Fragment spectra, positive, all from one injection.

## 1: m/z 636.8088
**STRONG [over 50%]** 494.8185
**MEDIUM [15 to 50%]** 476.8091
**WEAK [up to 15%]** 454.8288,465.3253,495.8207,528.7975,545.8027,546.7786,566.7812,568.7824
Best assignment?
Likely inorganic or metal-containing ion. Estimated probability 0.80. Retention time: 10.1 min.

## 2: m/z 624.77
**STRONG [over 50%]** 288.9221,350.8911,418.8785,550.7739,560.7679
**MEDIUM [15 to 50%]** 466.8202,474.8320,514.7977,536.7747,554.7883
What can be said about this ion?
Likely inorganic or metal-containing ion. Estimated probability 0.80. Retention time: 10.2 min.

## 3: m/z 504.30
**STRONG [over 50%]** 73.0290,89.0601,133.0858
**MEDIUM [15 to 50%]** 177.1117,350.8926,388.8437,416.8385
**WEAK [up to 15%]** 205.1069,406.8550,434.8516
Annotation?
Fragments with one fitting formula: 89.0601 C4H9O2+, 73.0290 C3H5O2+. Commonly read as 89.0601 (polyethylene glycol unit), though other structures fit. Formula: undetermined. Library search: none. Retention time: 10.1 min.

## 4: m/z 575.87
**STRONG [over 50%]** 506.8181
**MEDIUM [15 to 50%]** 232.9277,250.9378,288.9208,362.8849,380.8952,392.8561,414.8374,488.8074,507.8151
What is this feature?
Likely inorganic or metal-containing ion. Estimated probability 0.80. Retention time: 10.1 min.

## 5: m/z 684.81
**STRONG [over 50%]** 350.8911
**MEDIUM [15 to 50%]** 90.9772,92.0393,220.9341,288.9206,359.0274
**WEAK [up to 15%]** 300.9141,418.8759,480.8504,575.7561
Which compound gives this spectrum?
Likely inorganic or metal-containing ion. Estimated probability 0.80. Retention time: 10.1 min.

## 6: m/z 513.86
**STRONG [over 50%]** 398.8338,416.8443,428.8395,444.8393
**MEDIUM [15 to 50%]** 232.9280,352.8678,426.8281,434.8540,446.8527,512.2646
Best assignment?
Likely inorganic or metal-containing ion. Estimated probability 0.80. Retention time: 10.1 min.

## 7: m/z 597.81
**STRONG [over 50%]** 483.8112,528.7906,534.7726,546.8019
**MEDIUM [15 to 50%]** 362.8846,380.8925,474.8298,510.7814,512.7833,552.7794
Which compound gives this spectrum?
Likely inorganic or metal-containing ion. Estimated probability 0.65. Retention time: 10.1 min.

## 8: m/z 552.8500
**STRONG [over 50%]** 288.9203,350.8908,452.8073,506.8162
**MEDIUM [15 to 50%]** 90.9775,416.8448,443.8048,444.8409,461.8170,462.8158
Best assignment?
Likely inorganic or metal-containing ion. Estimated probability 0.80. Retention time: 10.1 min.

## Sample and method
Organism: Nostoc punctiforme
MS platform: Q Exactive
Preparation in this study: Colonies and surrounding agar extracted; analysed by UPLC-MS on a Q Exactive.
Extract: colony and surrounding agar
Genotype: pks2 knockout
Strain: ATCC 29133 (PCC 73102)
Data set: Nostoc punctiforme ATCC 29133
